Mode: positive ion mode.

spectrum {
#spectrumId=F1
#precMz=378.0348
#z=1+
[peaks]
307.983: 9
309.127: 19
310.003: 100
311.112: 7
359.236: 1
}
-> Reads as inorganic or metal-containing ion. This scan alone may not settle the call. Retention time: 29.6 min. Energy setting: 35.

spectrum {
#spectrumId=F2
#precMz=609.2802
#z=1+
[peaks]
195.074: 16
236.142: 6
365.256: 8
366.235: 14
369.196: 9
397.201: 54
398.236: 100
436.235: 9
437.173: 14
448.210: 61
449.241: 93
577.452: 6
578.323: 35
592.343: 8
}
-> Tentative composition C33H41N2O9+. This scan alone may not settle the call. Retention time: 29.6 min. Energy setting: 35.

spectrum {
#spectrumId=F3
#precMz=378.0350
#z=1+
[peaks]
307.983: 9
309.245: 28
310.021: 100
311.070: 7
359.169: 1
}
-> Reads as inorganic or metal-containing ion. This scan alone may not settle the call. Retention time: 29.6 min. Energy setting: 35.

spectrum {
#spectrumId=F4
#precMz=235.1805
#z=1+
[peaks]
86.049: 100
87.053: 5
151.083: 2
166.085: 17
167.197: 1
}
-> Tentative composition C14H23N2O+. This scan alone may not settle the call. Retention time: 29.6 min. Energy setting: 35.

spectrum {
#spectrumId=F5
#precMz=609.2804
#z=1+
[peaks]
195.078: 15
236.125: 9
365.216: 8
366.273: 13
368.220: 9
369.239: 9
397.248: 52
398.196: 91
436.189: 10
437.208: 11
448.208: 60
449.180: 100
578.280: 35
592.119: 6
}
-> [M+H]+ of C33H40N2O9; best candidate, uncertain: Reserpine, COC(=O)C1C2CC3c4[nH]c5cc(OC)ccc5c4CCN3CC2CC(OC(=O)c2cc(OC)c(OC)c(OC)c2)C1OC. This scan alone may not settle the call. Retention time: 29.7 min. Energy setting: 35.
Possible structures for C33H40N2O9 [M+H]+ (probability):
Reserpine, COC(=O)C1C2CC3c4[nH]c5cc(OC)ccc5c4CCN3CC2CC(OC(=O)c2cc(OC)c(OC)c(OC)c2)C1OC 58%
Methoserpidine, COC(=O)C1C2CC3c4[nH]c5ccc(OC)cc5c4CCN3CC2CC(OC(=O)c2cc(OC)c(OC)c(OC)c2)C1OC 13%
other 29%

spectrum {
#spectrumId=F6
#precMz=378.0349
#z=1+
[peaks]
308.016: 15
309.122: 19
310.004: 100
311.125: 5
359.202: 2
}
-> Reads as inorganic or metal-containing ion. This scan alone may not settle the call. Retention time: 29.7 min. Energy setting: 35.

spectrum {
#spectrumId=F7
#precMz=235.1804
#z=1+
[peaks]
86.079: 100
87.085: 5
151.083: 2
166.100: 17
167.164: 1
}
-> Tentative composition C14H23N2O+. This scan alone may not settle the call. Some main peaks are unassigned, so the spectrum may be mixed. Retention time: 29.7 min. Energy setting: 35.

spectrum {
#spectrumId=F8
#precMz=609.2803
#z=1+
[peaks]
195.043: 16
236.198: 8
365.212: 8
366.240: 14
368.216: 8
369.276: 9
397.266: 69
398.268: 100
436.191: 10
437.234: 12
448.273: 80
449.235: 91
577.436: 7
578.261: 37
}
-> [M+H]+ of C33H40N2O9; best candidate, uncertain: Reserpine, COC(=O)C1C2CC3c4[nH]c5cc(OC)ccc5c4CCN3CC2CC(OC(=O)c2cc(OC)c(OC)c(OC)c2)C1OC. This scan alone may not settle the call. Retention time: 29.7 min. Energy setting: 35.
Possible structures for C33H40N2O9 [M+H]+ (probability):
Reserpine, COC(=O)C1C2CC3c4[nH]c5cc(OC)ccc5c4CCN3CC2CC(OC(=O)c2cc(OC)c(OC)c(OC)c2)C1OC 58%
Methoserpidine, COC(=O)C1C2CC3c4[nH]c5ccc(OC)cc5c4CCN3CC2CC(OC(=O)c2cc(OC)c(OC)c(OC)c2)C1OC 13%
other 29%

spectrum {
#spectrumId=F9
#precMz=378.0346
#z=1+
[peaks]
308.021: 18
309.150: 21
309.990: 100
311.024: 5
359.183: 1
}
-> Reads as inorganic or metal-containing ion. This scan alone may not settle the call. Retention time: 29.7 min. Energy setting: 35.

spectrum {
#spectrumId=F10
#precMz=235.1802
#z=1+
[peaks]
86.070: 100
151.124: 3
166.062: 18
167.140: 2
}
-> Tentative composition C14H23N2O+. This scan alone may not settle the call. Some main peaks are unassigned, so the spectrum may be mixed. Retention time: 29.7 min. Energy setting: 35.

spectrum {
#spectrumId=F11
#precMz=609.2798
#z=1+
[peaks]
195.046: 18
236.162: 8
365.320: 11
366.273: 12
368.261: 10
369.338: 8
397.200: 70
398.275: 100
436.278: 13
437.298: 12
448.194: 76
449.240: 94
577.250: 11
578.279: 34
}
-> Tentative composition C33H41N2O9+. This scan alone may not settle the call. Retention time: 29.7 min. Energy setting: 35.

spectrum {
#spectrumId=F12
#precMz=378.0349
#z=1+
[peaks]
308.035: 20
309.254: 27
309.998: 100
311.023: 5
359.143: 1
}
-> Reads as inorganic or metal-containing ion. This scan alone may not settle the call. Retention time: 29.7 min. Energy setting: 35.

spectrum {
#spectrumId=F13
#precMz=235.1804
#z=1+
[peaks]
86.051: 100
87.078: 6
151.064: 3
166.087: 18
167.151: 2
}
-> Tentative composition C14H23N2O+. This scan alone may not settle the call. Some main peaks are unassigned, so the spectrum may be mixed. Retention time: 29.8 min. Energy setting: 35.

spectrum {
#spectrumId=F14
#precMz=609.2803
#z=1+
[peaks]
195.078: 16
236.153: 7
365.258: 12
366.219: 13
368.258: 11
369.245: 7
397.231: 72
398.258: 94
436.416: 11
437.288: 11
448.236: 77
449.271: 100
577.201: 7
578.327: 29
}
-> [M+H]+ of C33H40N2O9; best candidate, uncertain: Reserpine, COC(=O)C1C2CC3c4[nH]c5cc(OC)ccc5c4CCN3CC2CC(OC(=O)c2cc(OC)c(OC)c(OC)c2)C1OC. This scan alone may not settle the call. Retention time: 29.8 min. Energy setting: 35.
Possible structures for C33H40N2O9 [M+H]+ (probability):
Reserpine, COC(=O)C1C2CC3c4[nH]c5cc(OC)ccc5c4CCN3CC2CC(OC(=O)c2cc(OC)c(OC)c(OC)c2)C1OC 58%
Methoserpidine, COC(=O)C1C2CC3c4[nH]c5ccc(OC)cc5c4CCN3CC2CC(OC(=O)c2cc(OC)c(OC)c(OC)c2)C1OC 13%
other 29%

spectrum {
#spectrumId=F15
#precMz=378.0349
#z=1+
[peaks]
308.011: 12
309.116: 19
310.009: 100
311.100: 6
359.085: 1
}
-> Reads as inorganic or metal-containing ion. This scan alone may not settle the call. Retention time: 29.8 min. Energy setting: 35.

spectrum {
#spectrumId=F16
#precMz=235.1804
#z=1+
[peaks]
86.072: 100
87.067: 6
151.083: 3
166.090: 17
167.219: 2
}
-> Tentative composition C14H23N2O+. This scan alone may not settle the call. Retention time: 29.8 min. Energy setting: 35.

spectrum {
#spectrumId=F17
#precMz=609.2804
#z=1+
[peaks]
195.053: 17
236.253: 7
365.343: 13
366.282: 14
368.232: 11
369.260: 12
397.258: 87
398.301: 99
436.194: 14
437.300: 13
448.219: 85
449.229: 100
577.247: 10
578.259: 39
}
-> [M+H]+ of C33H40N2O9; best candidate, uncertain: Reserpine, COC(=O)C1C2CC3c4[nH]c5cc(OC)ccc5c4CCN3CC2CC(OC(=O)c2cc(OC)c(OC)c(OC)c2)C1OC. This scan alone may not settle the call. Retention time: 29.8 min. Energy setting: 35.
Possible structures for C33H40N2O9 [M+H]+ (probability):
Reserpine, COC(=O)C1C2CC3c4[nH]c5cc(OC)ccc5c4CCN3CC2CC(OC(=O)c2cc(OC)c(OC)c(OC)c2)C1OC 58%
Methoserpidine, COC(=O)C1C2CC3c4[nH]c5ccc(OC)cc5c4CCN3CC2CC(OC(=O)c2cc(OC)c(OC)c(OC)c2)C1OC 13%
other 29%

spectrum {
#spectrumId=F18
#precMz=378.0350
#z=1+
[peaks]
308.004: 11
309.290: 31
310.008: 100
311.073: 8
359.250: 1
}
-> Reads as inorganic or metal-containing ion. This scan alone may not settle the call. Retention time: 29.8 min. Energy setting: 35.

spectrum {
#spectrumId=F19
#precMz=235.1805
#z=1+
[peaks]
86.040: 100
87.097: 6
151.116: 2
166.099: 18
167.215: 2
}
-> Tentative composition C14H23N2O+. This scan alone may not settle the call. Some main peaks are unassigned, so the spectrum may be mixed. Retention time: 29.8 min. Energy setting: 35.

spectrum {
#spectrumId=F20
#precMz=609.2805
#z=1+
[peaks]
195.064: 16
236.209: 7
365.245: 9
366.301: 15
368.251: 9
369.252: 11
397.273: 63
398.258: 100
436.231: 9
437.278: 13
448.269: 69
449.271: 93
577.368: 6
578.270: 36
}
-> [M+H]+ of C33H40N2O9; best candidate, uncertain: Reserpine, COC(=O)C1C2CC3c4[nH]c5cc(OC)ccc5c4CCN3CC2CC(OC(=O)c2cc(OC)c(OC)c(OC)c2)C1OC. This scan alone may not settle the call. Retention time: 29.8 min. Energy setting: 35.
Possible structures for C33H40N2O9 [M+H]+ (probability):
Reserpine, COC(=O)C1C2CC3c4[nH]c5cc(OC)ccc5c4CCN3CC2CC(OC(=O)c2cc(OC)c(OC)c(OC)c2)C1OC 58%
Methoserpidine, COC(=O)C1C2CC3c4[nH]c5ccc(OC)cc5c4CCN3CC2CC(OC(=O)c2cc(OC)c(OC)c(OC)c2)C1OC 13%
other 29%

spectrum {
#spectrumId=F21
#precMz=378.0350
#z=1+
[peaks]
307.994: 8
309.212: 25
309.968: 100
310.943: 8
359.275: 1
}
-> Reads as inorganic or metal-containing ion. Retention time: 29.8 min. Energy setting: 35.

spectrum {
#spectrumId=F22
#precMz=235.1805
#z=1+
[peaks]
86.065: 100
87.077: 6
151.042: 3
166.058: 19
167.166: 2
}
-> Tentative composition C14H23N2O+. This scan alone may not settle the call. Some main peaks are unassigned, so the spectrum may be mixed. Retention time: 29.8 min. Energy setting: 35.

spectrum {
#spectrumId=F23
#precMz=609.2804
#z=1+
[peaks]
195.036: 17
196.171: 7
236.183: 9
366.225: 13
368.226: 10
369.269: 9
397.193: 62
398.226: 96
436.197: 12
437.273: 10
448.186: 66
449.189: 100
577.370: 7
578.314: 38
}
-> [M+H]+ of C33H40N2O9; best candidate, uncertain: Reserpine, COC(=O)C1C2CC3c4[nH]c5cc(OC)ccc5c4CCN3CC2CC(OC(=O)c2cc(OC)c(OC)c(OC)c2)C1OC. This scan alone may not settle the call. Retention time: 29.8 min. Energy setting: 35.
Possible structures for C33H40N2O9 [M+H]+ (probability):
Reserpine, COC(=O)C1C2CC3c4[nH]c5cc(OC)ccc5c4CCN3CC2CC(OC(=O)c2cc(OC)c(OC)c(OC)c2)C1OC 58%
Methoserpidine, COC(=O)C1C2CC3c4[nH]c5ccc(OC)cc5c4CCN3CC2CC(OC(=O)c2cc(OC)c(OC)c(OC)c2)C1OC 13%
other 29%

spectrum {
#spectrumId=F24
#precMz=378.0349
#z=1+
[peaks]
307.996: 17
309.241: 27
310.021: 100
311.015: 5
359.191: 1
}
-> Reads as inorganic or metal-containing ion. This scan alone may not settle the call. Retention time: 29.9 min. Energy setting: 35.

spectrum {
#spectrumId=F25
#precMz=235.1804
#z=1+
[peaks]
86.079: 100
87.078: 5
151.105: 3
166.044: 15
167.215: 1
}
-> Tentative composition C14H23N2O+. This scan alone may not settle the call. Some main peaks are unassigned, so the spectrum may be mixed. Retention time: 29.9 min. Energy setting: 35.

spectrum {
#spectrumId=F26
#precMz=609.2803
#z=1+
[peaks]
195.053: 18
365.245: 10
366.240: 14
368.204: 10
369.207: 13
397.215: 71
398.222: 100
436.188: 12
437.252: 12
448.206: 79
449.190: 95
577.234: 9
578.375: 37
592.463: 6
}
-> [M+H]+ of C33H40N2O9; best candidate, uncertain: Reserpine, COC(=O)C1C2CC3c4[nH]c5cc(OC)ccc5c4CCN3CC2CC(OC(=O)c2cc(OC)c(OC)c(OC)c2)C1OC. Retention time: 29.9 min. Energy setting: 35.
Possible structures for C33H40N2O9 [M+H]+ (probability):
Reserpine, COC(=O)C1C2CC3c4[nH]c5cc(OC)ccc5c4CCN3CC2CC(OC(=O)c2cc(OC)c(OC)c(OC)c2)C1OC 56%
other 44%

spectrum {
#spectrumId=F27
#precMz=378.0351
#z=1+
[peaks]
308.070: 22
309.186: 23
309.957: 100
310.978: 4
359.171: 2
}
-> Reads as inorganic or metal-containing ion. This scan alone may not settle the call. Retention time: 29.9 min. Energy setting: 35.

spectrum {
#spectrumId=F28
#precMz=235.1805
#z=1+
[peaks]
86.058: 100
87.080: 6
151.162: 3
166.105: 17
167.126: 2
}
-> Tentative composition C14H23N2O+. This scan alone may not settle the call. Some main peaks are unassigned, so the spectrum may be mixed. Retention time: 29.9 min. Energy setting: 35.

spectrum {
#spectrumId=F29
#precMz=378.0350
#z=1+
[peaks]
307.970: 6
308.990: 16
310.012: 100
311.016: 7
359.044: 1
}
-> Reads as inorganic or metal-containing ion. This scan alone may not settle the call. Retention time: 29.9 min. Energy setting: 35.

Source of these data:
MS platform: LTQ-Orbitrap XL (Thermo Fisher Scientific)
Run details: a blank or control run
Project: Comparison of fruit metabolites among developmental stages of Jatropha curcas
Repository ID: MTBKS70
